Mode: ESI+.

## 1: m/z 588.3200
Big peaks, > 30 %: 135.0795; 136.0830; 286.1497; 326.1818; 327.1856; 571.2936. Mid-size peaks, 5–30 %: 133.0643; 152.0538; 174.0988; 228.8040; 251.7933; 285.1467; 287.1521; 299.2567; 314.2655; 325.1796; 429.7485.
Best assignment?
Mass differences fit NH3 to 571.2936. Low-mass fragments fit 135.0795 C9H11O+. No formula scored well. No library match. Observed at 12.8 min.

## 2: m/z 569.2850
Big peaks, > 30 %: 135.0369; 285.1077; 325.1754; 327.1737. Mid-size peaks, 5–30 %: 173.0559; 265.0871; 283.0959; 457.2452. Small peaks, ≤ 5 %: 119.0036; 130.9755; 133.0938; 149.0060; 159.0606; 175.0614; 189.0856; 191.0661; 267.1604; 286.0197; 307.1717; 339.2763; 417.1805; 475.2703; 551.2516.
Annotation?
Ion formula probably C36H41O6+. A better scan would help confirm this. Some main peaks are unassigned, so the spectrum may be mixed. Observed at 12.9 min.

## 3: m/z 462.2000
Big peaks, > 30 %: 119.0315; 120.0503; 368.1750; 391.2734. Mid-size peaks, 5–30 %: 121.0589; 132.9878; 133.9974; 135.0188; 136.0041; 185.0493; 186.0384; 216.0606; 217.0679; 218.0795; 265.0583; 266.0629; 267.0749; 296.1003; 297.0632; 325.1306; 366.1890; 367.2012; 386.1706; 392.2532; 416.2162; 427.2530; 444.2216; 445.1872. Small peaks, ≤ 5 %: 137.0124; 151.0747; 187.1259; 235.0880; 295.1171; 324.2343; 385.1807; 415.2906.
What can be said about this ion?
Ion formula probably C26H28N3O5+. A better scan would help confirm this. Observed at 12.9 min.

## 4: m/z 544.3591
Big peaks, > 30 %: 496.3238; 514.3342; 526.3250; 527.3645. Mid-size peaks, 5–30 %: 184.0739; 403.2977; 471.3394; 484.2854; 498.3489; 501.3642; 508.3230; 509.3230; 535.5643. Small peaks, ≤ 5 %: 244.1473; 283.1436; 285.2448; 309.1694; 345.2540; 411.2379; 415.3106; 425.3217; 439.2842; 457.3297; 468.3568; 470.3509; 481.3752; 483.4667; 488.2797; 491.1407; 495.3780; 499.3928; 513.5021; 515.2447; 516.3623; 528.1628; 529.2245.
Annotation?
Ion formula probably C32H50NO6+. Observed at 13.0 min.

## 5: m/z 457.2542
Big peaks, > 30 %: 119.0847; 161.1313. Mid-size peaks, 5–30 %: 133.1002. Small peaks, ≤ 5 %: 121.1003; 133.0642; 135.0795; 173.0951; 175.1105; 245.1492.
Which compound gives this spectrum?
Ion formula probably C27H37O6+. A better scan would help confirm this. Confidence 0.78. Observed at 13.1 min.
Peak formulas, by exact mass: 119.0847: C9H11+; 133.1002: C10H13+; 161.1313: C12H17+

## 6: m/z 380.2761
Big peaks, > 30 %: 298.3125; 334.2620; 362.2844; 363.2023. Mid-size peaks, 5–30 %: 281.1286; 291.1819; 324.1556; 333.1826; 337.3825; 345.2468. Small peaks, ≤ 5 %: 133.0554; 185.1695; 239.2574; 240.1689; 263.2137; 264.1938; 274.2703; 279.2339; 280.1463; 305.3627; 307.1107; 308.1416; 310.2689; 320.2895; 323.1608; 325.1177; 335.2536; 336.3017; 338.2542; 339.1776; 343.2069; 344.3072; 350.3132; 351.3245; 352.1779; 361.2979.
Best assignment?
Ion formula probably C22H38NO4+. Some main peaks are unassigned, so the spectrum may be mixed. Observed at 13.2 min.

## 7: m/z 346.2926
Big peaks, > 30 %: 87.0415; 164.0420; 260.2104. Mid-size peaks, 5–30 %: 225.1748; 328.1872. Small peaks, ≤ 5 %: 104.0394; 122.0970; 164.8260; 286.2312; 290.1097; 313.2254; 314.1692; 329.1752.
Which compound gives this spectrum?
The ion is C19H40NO4+. A better scan would help confirm this. Some main peaks are unassigned, so the spectrum may be mixed. Observed at 13.3 min.

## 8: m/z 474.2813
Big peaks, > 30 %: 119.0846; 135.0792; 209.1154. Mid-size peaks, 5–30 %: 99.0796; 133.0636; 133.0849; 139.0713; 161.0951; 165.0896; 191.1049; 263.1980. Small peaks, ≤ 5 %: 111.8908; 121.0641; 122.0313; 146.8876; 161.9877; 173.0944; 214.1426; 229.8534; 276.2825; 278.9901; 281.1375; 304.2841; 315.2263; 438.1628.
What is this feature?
Likely formula C27H36O6 ([M+NH4]+, ion C27H40NO6+). Class: Benzene and substituted derivatives. Confidence 0.86. Observed at 13.3 min.
Peak formulas, by exact mass: 99.0796: C6H11O+; 119.0846: C9H11+; 121.0641: C8H9O+; 133.0636: C9H9O+; 135.0792: C9H11O+; 161.0951: C11H13O+; 165.0896: C10H13O2+; 191.1049: C12H15O2+; 209.1154: C12H17O3+; 214.1426: C11H20NO3+; 263.1980: C17H27O2+

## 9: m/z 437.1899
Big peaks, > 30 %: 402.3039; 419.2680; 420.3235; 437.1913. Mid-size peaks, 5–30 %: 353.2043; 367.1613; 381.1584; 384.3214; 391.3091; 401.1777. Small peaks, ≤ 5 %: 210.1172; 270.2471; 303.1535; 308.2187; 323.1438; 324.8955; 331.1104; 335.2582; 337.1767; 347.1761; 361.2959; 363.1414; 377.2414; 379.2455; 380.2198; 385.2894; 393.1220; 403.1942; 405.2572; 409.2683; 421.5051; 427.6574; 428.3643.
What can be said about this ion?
Ion formula probably C24H30NaO6+. A better scan would help confirm this. Some main peaks are unassigned, so the spectrum may be mixed. Observed at 13.3 min.

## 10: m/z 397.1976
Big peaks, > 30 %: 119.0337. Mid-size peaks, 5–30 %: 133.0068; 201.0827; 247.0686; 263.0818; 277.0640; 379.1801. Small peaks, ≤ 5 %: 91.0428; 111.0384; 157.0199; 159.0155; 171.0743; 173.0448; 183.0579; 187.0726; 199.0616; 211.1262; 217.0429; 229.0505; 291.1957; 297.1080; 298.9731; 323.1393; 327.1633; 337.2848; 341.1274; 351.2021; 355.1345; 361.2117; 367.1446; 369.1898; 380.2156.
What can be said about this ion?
Ion formula probably C24H29O5+. A better scan would help confirm this. Confidence 0.79. Observed at 13.3 min.
Peak formulas, by exact mass: 119.0337: C4H7O4+

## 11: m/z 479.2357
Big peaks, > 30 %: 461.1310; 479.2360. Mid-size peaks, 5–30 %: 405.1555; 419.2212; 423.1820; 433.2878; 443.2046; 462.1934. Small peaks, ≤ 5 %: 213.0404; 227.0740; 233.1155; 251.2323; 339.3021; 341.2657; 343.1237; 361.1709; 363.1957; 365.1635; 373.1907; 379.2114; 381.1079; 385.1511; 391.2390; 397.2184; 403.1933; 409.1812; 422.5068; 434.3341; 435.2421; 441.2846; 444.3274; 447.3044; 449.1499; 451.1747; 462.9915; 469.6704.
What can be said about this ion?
Ion formula probably C27H36NaO6+. This ion alone may not settle the call. Observed at 13.3 min.

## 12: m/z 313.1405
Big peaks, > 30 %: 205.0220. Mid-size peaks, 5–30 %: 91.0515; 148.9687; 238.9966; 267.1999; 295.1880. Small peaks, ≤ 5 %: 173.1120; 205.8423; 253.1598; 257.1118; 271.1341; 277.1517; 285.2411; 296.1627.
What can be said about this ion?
The ion is C19H21O4+. A better scan would help confirm this. Some main peaks are unassigned, so the spectrum may be mixed. Observed at 13.4 min.

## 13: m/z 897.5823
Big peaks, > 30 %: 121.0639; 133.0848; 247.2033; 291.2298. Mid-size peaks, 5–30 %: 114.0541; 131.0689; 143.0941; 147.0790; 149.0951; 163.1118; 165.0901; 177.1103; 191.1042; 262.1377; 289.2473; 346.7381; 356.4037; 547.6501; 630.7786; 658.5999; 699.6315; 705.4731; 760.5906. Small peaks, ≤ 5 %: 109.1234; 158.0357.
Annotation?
Low-mass fragments fit 165.0901 C10H13O2+, 149.0951 C10H13O+, 133.0848 C6H13O3+, 131.0689 C6H11O3+, 121.0639 C8H9O+, 114.0541 C5H8NO2+. No formula scored well. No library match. Observed at 13.7 min.

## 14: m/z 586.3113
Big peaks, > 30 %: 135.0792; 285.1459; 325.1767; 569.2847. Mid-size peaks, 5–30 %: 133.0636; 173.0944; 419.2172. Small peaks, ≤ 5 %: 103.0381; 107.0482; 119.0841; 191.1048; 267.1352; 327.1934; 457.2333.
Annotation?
Tentatively CC(C)(c1ccc(O)cc1)c1ccc(OCC(O)COc2ccc(C(C)(C)c3ccc(OCC4CO4)cc3)cc2)cc1 or a related isomer (C36H40O6, [M+NH4]+). Confidence 0.50. Observed at 13.7 min.
Candidates for C36H40O6 [M+NH4]+, with the chance of each: CC(C)(c1ccc(O)cc1)c1ccc(OCC(O)COc2ccc(C(C)(C)c3ccc(OCC4CO4)cc3)cc2)cc1, p=0.22; CC1(C)c2ccc(cc2)OCC(O)COc2ccc(cc2)C(C)(C)c2ccc(cc2)OCC(O)COc2ccc1cc2, p=0.22; other, p=0.56
Peak formulas, by exact mass: 103.0381: C4H7O3+; 133.0636: C9H9O+; 135.0792: C9H11O+; 173.0944: C12H13O+; 191.1048: C12H15O2+; 285.1459: C18H21O3+; 325.1767: C21H25O3+; 419.2172: C27H31O4+; 569.2847: C36H41O6+ loss of NH3

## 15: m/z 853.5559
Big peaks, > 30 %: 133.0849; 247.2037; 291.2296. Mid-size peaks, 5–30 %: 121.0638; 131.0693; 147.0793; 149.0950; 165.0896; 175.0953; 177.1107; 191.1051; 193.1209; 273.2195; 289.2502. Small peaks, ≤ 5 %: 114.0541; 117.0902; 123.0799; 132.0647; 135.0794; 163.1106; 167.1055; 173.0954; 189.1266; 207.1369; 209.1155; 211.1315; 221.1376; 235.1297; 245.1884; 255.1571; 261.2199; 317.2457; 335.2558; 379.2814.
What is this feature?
Low-mass fragments fit 149.0950 C10H13O+, 133.0849 C6H13O3+, 131.0693 C6H11O3+, 121.0638 C8H9O+. No formula scored well. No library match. Observed at 13.7 min.

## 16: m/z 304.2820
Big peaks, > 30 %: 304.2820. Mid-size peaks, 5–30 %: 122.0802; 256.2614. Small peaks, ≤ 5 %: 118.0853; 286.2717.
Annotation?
Tentatively N,N-bis(2-hydroxyethyl)tridecan-1-amine oxide, CCCCCCCCCCCCC[N+]([O-])(CCO)CCO or a related isomer (C17H37NO3, [M+H]+). Confidence 0.52. Observed at 13.8 min.
Candidates for C17H37NO3 [M+H]+, with the chance of each: N,N-bis(2-hydroxyethyl)tridecan-1-amine oxide, CCCCCCCCCCCCC[N+]([O-])(CCO)CCO, p=0.39; other, p=0.61
Peak formulas, by exact mass: 118.0853: C5H12NO2+; 122.0802: C4H12NO3+; 256.2614: C16H34NO+ loss of CH4O2; 286.2717: C17H36NO2+ loss of H2O; 304.2820: C17H38NO3+ (precursor)

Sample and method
Organism or sample type: Homo sapiens
MS platform: LTQ Orbitrap Velos
Preparation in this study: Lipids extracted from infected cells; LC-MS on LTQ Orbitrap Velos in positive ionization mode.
Strain: 2B4
Treatment: icSARS-CoV delta ORF6 mutant infection
Material: cells
Method: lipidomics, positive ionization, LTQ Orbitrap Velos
Time: 36 h post-infection
Dose: MOI 5
Study: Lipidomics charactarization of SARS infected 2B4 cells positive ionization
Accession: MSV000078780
